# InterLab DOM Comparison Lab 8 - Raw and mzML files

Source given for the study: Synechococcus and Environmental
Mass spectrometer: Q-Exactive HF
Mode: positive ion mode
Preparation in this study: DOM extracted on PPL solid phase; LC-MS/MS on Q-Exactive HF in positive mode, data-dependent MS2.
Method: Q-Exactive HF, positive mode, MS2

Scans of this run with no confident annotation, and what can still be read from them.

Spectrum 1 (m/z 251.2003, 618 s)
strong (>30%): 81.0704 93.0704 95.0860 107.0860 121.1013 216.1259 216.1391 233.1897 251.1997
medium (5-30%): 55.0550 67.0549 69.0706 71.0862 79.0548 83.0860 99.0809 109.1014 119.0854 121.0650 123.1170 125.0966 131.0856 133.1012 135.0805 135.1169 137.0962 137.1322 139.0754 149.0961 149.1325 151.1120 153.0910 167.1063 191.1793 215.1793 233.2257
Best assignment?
Ion formula C16H27O2+; adduct and structure open.
Annotated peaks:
  55.0550 C4H7+ (C12H20O2 lost)
  67.0549 C5H7+ (C11H20O2 lost)
  69.0706 C5H9+ (C11H18O2 lost)
  71.0862 C5H11+ (C11H16O2 lost)
  79.0548 C6H7+ (C10H20O2 lost)
  81.0704 C6H9+ (C10H18O2 lost)
  83.0860 C6H11+ (C10H16O2 lost)
  93.0704 C7H9+ (C9H18O2 lost)
  95.0860 C7H11+ (C9H16O2 lost)
  99.0809 C6H11O+ (C10H16O lost)
  107.0860 C8H11+ (C8H16O2 lost)
  109.1014 C8H13+ (C8H14O2 lost)
  119.0854 C9H11+ (C7H16O2 lost)
  121.0650 C8H9O+ (C8H18O lost)
  121.1013 C9H13+ (C7H14O2 lost)
  123.1170 C9H15+ (C7H12O2 lost)
  125.0966 C8H13O+ (C8H14O lost)
  131.0856 C10H11+ (C6H16O2 lost)
  133.1012 C10H13+ (C6H14O2 lost)
  135.0805 C9H11O+ (C7H16O lost)
  135.1169 C10H15+ (C6H12O2 lost)
  137.0962 C9H13O+ (C7H14O lost)
  137.1322 C10H17+ (C6H10O2 lost)
  139.0754 C8H11O2+ (C8H16 lost)
  149.0961 C10H13O+ (C6H14O lost)
  149.1325 C11H17+ (C5H10O2 lost)
  151.1120 C10H15O+ (C6H12O lost)
  153.0910 C9H13O2+ (C7H14 lost)
  167.1063 C10H15O2+ (C6H12 lost)
  191.1793 C14H23+ (C2H4O2 lost)
  215.1793 C16H23+ (2 H2O lost)
  233.1897 C16H25O+ (H2O lost)
  251.1997 C16H27O2+ (precursor)

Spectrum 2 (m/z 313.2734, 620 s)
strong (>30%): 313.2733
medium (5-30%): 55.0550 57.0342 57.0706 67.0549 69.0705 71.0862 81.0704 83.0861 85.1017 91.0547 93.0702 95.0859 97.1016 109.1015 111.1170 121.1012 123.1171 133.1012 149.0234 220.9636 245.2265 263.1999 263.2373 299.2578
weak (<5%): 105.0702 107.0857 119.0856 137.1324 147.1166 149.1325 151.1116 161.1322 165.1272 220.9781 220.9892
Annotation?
Likely the lipid MG 16:0 (C19H38O4, [M+H-H2O]+).
Annotated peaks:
  55.0550 C4H7+
  57.0342 C3H5O+
  57.0706 C4H9+
  67.0549 C5H7+
  69.0705 C5H9+
  71.0862 C5H11+
  81.0704 C6H9+
  83.0861 C6H11+
  85.1017 C6H13+
  91.0547 C7H7+
  93.0702 C7H9+
  95.0859 C7H11+
  97.1016 C7H13+
  105.0702 C8H9+
  107.0857 C8H11+
  109.1015 C8H13+
  111.1170 C8H15+
  119.0856 C9H11+ (C10H26O3 lost)
  121.1012 C9H13+ (C10H24O3 lost)
  123.1171 C9H15+ (C10H22O3 lost)
  133.1012 C10H13+ (C9H24O3 lost)
  137.1324 C10H17+ (C9H20O3 lost)
  147.1166 C11H15+ (C8H22O3 lost)
  149.1325 C11H17+ (C8H20O3 lost)
  151.1116 C10H15O+ (C9H22O2 lost)
  161.1322 C12H17+ (C7H20O3 lost)
  165.1272 C11H17O+ (C8H20O2 lost)
  245.2265 C18H29+ (CH8O3 lost)
  263.2373 C18H31O+ (CH6O2 lost)
  299.2578 C18H35O3+ (CH2 lost)
  313.2733 C19H37O3+ (precursor)

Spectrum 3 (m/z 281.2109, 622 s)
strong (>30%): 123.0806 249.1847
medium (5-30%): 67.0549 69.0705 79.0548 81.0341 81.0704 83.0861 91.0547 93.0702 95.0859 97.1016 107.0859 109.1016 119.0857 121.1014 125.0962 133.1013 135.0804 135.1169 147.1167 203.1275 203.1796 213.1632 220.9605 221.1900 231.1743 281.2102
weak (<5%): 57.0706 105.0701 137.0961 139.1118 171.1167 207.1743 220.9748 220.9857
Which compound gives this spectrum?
Tentatively the lipid FA 16:3;O methyl ester (C17H28O3, [M+H]+).
Annotated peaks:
  57.0706 C4H9+
  67.0549 C5H7+
  69.0705 C5H9+
  79.0548 C6H7+
  81.0341 C5H5O+
  81.0704 C6H9+
  83.0861 C6H11+ (C11H18O3 lost)
  91.0547 C7H7+ (C10H22O3 lost)
  93.0702 C7H9+ (C10H20O3 lost)
  95.0859 C7H11+ (C10H18O3 lost)
  97.1016 C7H13+ (C10H16O3 lost)
  105.0701 C8H9+ (C9H20O3 lost)
  107.0859 C8H11+ (C9H18O3 lost)
  109.1016 C8H13+ (C9H16O3 lost)
  119.0857 C9H11+ (C8H18O3 lost)
  121.1014 C9H13+ (C8H16O3 lost)
  123.0806 C8H11O+ (C9H18O2 lost)
  125.0962 C8H13O+ (C9H16O2 lost)
  133.1013 C10H13+ (C7H16O3 lost)
  135.0804 C9H11O+ (C8H18O2 lost)
  135.1169 C10H15+ (C7H14O3 lost)
  137.0961 C9H13O+ (C8H16O2 lost)
  139.1118 C9H15O+ (C8H14O2 lost)
  147.1167 C11H15+ (C6H14O3 lost)
  203.1796 C15H23+ (C2H6O3 lost)
  207.1743 C14H23O+ (C3H6O2 lost)
  221.1900 C15H25O+ (C2H4O2 lost)
  231.1743 C16H23O+ (CH6O2 lost)
  249.1847 C16H25O2+ (CH4O lost)
  281.2102 C17H29O3+ (precursor)

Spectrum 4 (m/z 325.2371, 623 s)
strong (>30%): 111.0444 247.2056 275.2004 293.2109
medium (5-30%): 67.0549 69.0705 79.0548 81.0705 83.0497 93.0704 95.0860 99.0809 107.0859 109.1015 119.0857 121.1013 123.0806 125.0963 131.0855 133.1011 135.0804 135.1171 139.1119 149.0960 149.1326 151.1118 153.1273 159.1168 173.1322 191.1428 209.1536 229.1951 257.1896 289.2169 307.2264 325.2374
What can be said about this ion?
Tentatively the lipid FA 18:3;O2 methyl ester (C19H32O4, [M+H]+).
Annotated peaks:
  67.0549 C5H7+
  69.0705 C5H9+
  79.0548 C6H7+
  81.0705 C6H9+
  83.0497 C5H7O+
  93.0704 C7H9+
  95.0860 C7H11+
  99.0809 C6H11O+
  107.0859 C8H11+
  109.1015 C8H13+
  111.0444 C6H7O2+
  119.0857 C9H11+
  121.1013 C9H13+
  123.0806 C8H11O+
  125.0963 C8H13O+
  131.0855 C10H11+ (C9H22O4 lost)
  133.1011 C10H13+ (C9H20O4 lost)
  135.0804 C9H11O+ (C10H22O3 lost)
  135.1171 C10H15+ (C9H18O4 lost)
  139.1119 C9H15O+ (C10H18O3 lost)
  149.0960 C10H13O+ (C9H20O3 lost)
  149.1326 C11H17+ (C8H16O4 lost)
  151.1118 C10H15O+ (C9H18O3 lost)
  153.1273 C10H17O+ (C9H16O3 lost)
  159.1168 C12H15+ (C7H18O4 lost)
  173.1322 C13H17+ (C6H16O4 lost)
  191.1428 C13H19O+ (C6H14O3 lost)
  209.1536 C13H21O2+ (C6H12O2 lost)
  229.1951 C17H25+ (C2H8O4 lost)
  247.2056 C17H27O+ (C2H6O3 lost)
  257.1896 C18H25O+ (CH8O3 lost)
  275.2004 C18H27O2+ (CH6O2 lost)
  289.2169 C19H29O2+ (2 H2O lost)
  293.2109 C18H29O3+ (CH4O lost)
  307.2264 C19H31O3+ (H2O lost)
  325.2374 C19H33O4+ (precursor)

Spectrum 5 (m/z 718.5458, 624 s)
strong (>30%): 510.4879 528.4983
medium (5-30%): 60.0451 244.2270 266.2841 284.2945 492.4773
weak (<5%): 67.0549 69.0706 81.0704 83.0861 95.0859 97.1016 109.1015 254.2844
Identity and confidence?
Likely formula C39H75NO10 ([M+H]+, ion C39H76NO10+). Class: Sphingolipids.
Chance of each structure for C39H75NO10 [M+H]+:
  CCCCCCCCCCCCCCCC(O)C(COC1OC(C(=O)OC)C(O)C(O)C1O)NC(=O)C(O)CCCCCCCCCCCC 16%
  none of these 84%
Annotated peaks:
  60.0451 C2H6NO+
  81.0704 C6H9+
  95.0859 C7H11+
  244.2270 C14H30NO2+
  266.2841 C18H36N+
  284.2945 C18H38NO+
  492.4773 C32H62NO2+
  510.4879 C32H64NO3+
  528.4983 C32H66NO4+ (C7H10O6 lost)

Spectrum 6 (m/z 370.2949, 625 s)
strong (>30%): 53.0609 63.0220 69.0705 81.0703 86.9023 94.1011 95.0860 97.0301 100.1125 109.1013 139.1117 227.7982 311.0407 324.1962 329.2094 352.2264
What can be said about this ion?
Ion formula C21H40NO4+; adduct and structure open.

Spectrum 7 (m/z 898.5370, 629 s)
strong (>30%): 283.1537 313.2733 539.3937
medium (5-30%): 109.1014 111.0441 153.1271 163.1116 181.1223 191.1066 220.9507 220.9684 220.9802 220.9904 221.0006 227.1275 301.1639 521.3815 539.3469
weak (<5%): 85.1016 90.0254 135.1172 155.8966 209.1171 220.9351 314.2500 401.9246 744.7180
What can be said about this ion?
Likely formula C43H76O18 ([M+NH4]+, ion C43H80NO18+). A better scan would help confirm this.
Annotated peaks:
  109.1014 C8H13+
  111.0441 C6H7O2+
  135.1172 C10H15+
  153.1271 C10H17O+
  163.1116 C11H15O+
  181.1223 C11H17O2+
  191.1066 C12H15O2+
  209.1171 C12H17O3+
  227.1275 C12H19O4+
  283.1537 C15H23O5+
  313.2733 C19H37O3+
  539.3937 C31H55O7+

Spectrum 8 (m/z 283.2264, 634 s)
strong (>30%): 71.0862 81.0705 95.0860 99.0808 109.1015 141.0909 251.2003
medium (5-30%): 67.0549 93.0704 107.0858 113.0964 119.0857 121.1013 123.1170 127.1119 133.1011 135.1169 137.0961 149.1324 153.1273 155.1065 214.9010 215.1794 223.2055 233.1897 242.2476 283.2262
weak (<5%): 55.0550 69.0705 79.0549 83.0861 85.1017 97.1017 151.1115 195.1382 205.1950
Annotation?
Tentatively the lipid FA 16:2;O methyl ester (C17H30O3, [M+H]+).
Annotated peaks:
  67.0549 C5H7+
  69.0705 C5H9+
  71.0862 C5H11+
  81.0705 C6H9+
  83.0861 C6H11+
  85.1017 C6H13+ (C11H18O3 lost)
  93.0704 C7H9+ (C10H22O3 lost)
  95.0860 C7H11+ (C10H20O3 lost)
  97.1017 C7H13+ (C10H18O3 lost)
  99.0808 C6H11O+ (C11H20O2 lost)
  107.0858 C8H11+ (C9H20O3 lost)
  109.1015 C8H13+ (C9H18O3 lost)
  113.0964 C7H13O+ (C10H18O2 lost)
  119.0857 C9H11+ (C8H20O3 lost)
  121.1013 C9H13+ (C8H18O3 lost)
  123.1170 C9H15+ (C8H16O3 lost)
  127.1119 C8H15O+ (C9H16O2 lost)
  133.1011 C10H13+ (C7H18O3 lost)
  135.1169 C10H15+ (C7H16O3 lost)
  137.0961 C9H13O+ (C8H18O2 lost)
  141.0909 C8H13O2+ (C9H18O lost)
  149.1324 C11H17+ (C6H14O3 lost)
  153.1273 C10H17O+ (C7H14O2 lost)
  155.1065 C9H15O2+ (C8H16O lost)
  205.1950 C15H25+ (C2H6O3 lost)
  215.1794 C16H23+ (CH8O3 lost)
  223.2055 C15H27O+ (C2H4O2 lost)
  233.1897 C16H25O+ (CH6O2 lost)
  251.2003 C16H27O2+ (CH4O lost)
  283.2262 C17H31O3+ (precursor)

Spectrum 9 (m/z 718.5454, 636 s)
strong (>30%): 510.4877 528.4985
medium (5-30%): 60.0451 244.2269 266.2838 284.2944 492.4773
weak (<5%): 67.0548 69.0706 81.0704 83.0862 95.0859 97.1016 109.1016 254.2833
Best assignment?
Likely formula C39H75NO10 ([M+H]+, ion C39H76NO10+). Class: Sphingolipids.
Chance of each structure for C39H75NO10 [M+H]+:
  CCCCCCCCCCCCCCCC(O)C(COC1OC(C(=O)OC)C(O)C(O)C1O)NC(=O)C(O)CCCCCCCCCCCC 16%
  none of these 84%
Annotated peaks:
  60.0451 C2H6NO+
  81.0704 C6H9+
  95.0859 C7H11+
  244.2269 C14H30NO2+
  266.2838 C18H36N+
  492.4773 C32H62NO2+
  510.4877 C32H64NO3+
  528.4985 C32H66NO4+ (C7H10O6 lost)

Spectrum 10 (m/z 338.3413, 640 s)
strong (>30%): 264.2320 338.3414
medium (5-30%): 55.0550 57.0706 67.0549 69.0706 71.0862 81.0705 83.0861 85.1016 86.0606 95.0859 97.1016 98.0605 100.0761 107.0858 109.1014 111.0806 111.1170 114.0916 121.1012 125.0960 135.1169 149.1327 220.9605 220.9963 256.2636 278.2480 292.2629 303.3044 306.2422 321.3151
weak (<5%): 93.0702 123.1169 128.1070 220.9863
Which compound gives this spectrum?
Likely formula C22H43NO ([M+H]+, ion C22H44NO+).
Annotated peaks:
  55.0550 C4H7+
  57.0706 C4H9+
  67.0549 C5H7+
  69.0706 C5H9+
  71.0862 C5H11+
  81.0705 C6H9+
  83.0861 C6H11+
  85.1016 C6H13+
  86.0606 C4H8NO+
  93.0702 C7H9+
  95.0859 C7H11+
  97.1016 C7H13+
  98.0605 C5H8NO+
  100.0761 C5H10NO+
  107.0858 C8H11+
  109.1014 C8H13+
  111.0806 C7H11O+
  111.1170 C8H15+
  114.0916 C6H12NO+
  121.1012 C9H13+
  123.1169 C9H15+
  125.0960 C8H13O+
  128.1070 C7H14NO+
  135.1169 C10H15+
  149.1327 C11H17+ (C11H27NO lost)
  256.2636 C16H34NO+ (C6H10 lost)
  303.3044 C22H39+ (H2O + NH3 lost)
  321.3151 C22H41O+ (NH3 lost)
  338.3414 C22H44NO+ (precursor)

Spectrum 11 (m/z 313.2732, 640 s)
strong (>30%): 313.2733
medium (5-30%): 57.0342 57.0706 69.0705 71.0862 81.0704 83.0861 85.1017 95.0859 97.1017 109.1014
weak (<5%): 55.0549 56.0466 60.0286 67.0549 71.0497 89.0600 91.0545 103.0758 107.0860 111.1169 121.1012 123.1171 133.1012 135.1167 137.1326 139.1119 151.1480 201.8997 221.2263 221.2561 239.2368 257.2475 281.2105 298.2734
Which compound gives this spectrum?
Tentatively the lipid MG 16:0 (C19H38O4, [M+H-H2O]+).
Annotated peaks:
  55.0549 C4H7+
  57.0342 C3H5O+
  57.0706 C4H9+
  67.0549 C5H7+
  69.0705 C5H9+
  71.0862 C5H11+
  81.0704 C6H9+
  83.0861 C6H11+
  85.1017 C6H13+
  91.0545 C7H7+
  95.0859 C7H11+
  97.1017 C7H13+
  103.0758 C5H11O2+
  109.1014 C8H13+
  111.1169 C8H15+
  121.1012 C9H13+ (C10H24O3 lost)
  123.1171 C9H15+ (C10H22O3 lost)
  133.1012 C10H13+ (C9H24O3 lost)
  135.1167 C10H15+ (C9H22O3 lost)
  137.1326 C10H17+ (C9H20O3 lost)
  151.1480 C11H19+ (C8H18O3 lost)
  221.2263 C16H29+ (C3H8O3 lost)
  239.2368 C16H31O+ (C3H6O2 lost)
  257.2475 C16H33O2+ (C3H4O lost)
  313.2733 C19H37O3+ (precursor)

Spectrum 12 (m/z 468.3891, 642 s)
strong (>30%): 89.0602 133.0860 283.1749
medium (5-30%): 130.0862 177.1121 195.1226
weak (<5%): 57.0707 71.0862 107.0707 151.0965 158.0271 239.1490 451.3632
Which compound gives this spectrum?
Likely formula C24H50O7 ([M+NH4]+, ion C24H54NO7+). Class: Organooxygen compounds.
Chance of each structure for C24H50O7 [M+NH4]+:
  Hexaethylene glycol monododecyl ether, CCCCCCCCCCCCOCCOCCOCCOCCOCCOCCO 38%
  CCCCCCCCCCC(C)OCCOCCOCCOCCOCCOCCO (in silico) 5%
  none of these 57%
Annotated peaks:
  195.1226 C8H19O5+
  239.1490 C10H23O6+
  283.1749 C12H27O7+ (C12H27N lost)

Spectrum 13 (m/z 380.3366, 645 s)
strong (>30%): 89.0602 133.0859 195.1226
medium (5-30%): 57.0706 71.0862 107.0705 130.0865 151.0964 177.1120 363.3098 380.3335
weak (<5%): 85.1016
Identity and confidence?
[M+NH4]+ of C20H42O5; a weak lead is 3,6,9,12-Tetraoxatetracosan-1-ol, CCCCCCCCCCCCOCCOCCOCCOCCO or something close to it. Class: Organooxygen compounds.
Chance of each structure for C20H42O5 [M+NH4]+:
  3,6,9,12-Tetraoxatetracosan-1-ol, CCCCCCCCCCCCOCCOCCOCCOCCO 69%
  2-[2-[2-(2-dodecan-2-yloxyethoxy)ethoxy]ethoxy]ethanol, CCCCCCCCCCC(C)OCCOCCOCCOCCO 9%
  2-[2-[2-(2-dodecan-3-yloxyethoxy)ethoxy]ethoxy]ethanol, CCCCCCCCCC(CC)OCCOCCOCCOCCO 6%
  none of these 16%
Annotated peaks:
  57.0706 C4H9+
  71.0862 C5H11+
  107.0705 C4H11O3+
  151.0964 C6H15O4+
  195.1226 C8H19O5+ (C12H27N lost)
  380.3335 C20H46NO5+ (precursor)

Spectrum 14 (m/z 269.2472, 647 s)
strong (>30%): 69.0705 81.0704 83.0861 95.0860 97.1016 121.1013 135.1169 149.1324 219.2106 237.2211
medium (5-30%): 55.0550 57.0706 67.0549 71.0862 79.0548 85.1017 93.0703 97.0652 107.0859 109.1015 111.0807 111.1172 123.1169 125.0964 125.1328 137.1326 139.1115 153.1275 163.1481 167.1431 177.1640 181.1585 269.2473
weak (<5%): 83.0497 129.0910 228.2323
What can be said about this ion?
Ion formula C17H33O2+; adduct and structure open. Class: Fatty Acyls.
Annotated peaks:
  55.0550 C4H7+
  57.0706 C4H9+
  67.0549 C5H7+
  69.0705 C5H9+
  71.0862 C5H11+ (C12H22O2 lost)
  79.0548 C6H7+ (C11H26O2 lost)
  81.0704 C6H9+ (C11H24O2 lost)
  83.0497 C5H7O+ (C12H26O lost)
  83.0861 C6H11+ (C11H22O2 lost)
  85.1017 C6H13+ (C11H20O2 lost)
  93.0703 C7H9+ (C10H24O2 lost)
  95.0860 C7H11+ (C10H22O2 lost)
  97.0652 C6H9O+ (C11H24O lost)
  97.1016 C7H13+ (C10H20O2 lost)
  107.0859 C8H11+ (C9H22O2 lost)
  109.1015 C8H13+ (C9H20O2 lost)
  111.0807 C7H11O+ (C10H22O lost)
  111.1172 C8H15+ (C9H18O2 lost)
  121.1013 C9H13+ (C8H20O2 lost)
  123.1169 C9H15+ (C8H18O2 lost)
  125.0964 C8H13O+ (C9H20O lost)
  125.1328 C9H17+ (C8H16O2 lost)
  129.0910 C7H13O2+ (C10H20 lost)
  135.1169 C10H15+ (C7H18O2 lost)
  137.1326 C10H17+ (C7H16O2 lost)
  139.1115 C9H15O+ (C8H18O lost)
  153.1275 C10H17O+ (C7H16O lost)
  167.1431 C11H19O+ (C6H14O lost)
  181.1585 C12H21O+ (C5H12O lost)
  219.2106 C16H27+ (CH6O2 lost)
  237.2211 C16H29O+ (CH4O lost)
  269.2473 C17H33O2+ (precursor)

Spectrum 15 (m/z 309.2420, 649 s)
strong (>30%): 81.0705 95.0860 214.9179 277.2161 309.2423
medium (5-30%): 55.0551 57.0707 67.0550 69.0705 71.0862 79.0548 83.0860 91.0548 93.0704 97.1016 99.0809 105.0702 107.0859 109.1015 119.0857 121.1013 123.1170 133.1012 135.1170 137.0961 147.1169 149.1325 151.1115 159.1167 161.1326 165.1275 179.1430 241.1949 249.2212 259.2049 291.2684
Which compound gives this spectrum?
Ion formula C19H33O3+; adduct and structure open. Class: Fatty Acyls.
Annotated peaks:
  55.0551 C4H7+
  57.0707 C4H9+
  67.0550 C5H7+
  69.0705 C5H9+
  71.0862 C5H11+
  79.0548 C6H7+
  81.0705 C6H9+
  83.0860 C6H11+
  91.0548 C7H7+
  93.0704 C7H9+
  95.0860 C7H11+
  97.1016 C7H13+
  99.0809 C6H11O+
  105.0702 C8H9+
  107.0859 C8H11+
  109.1015 C8H13+
  119.0857 C9H11+ (C10H22O3 lost)
  121.1013 C9H13+ (C10H20O3 lost)
  123.1170 C9H15+ (C10H18O3 lost)
  133.1012 C10H13+ (C9H20O3 lost)
  135.1170 C10H15+ (C9H18O3 lost)
  137.0961 C9H13O+ (C10H20O2 lost)
  147.1169 C11H15+ (C8H18O3 lost)
  149.1325 C11H17+ (C8H16O3 lost)
  151.1115 C10H15O+ (C9H18O2 lost)
  159.1167 C12H15+ (C7H18O3 lost)
  161.1326 C12H17+ (C7H16O3 lost)
  165.1275 C11H17O+ (C8H16O2 lost)
  179.1430 C12H19O+ (C7H14O2 lost)
  241.1949 C18H25+ (CH8O3 lost)
  249.2212 C17H29O+ (C2H4O2 lost)
  277.2161 C18H29O2+ (CH4O lost)
  309.2423 C19H33O3+ (precursor)

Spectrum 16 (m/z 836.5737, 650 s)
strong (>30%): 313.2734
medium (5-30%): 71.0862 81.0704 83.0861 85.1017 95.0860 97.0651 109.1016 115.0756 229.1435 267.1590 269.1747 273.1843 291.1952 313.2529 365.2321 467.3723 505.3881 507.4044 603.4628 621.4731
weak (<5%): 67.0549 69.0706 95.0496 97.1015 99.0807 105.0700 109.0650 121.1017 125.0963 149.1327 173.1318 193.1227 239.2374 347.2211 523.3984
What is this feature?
No annotation.
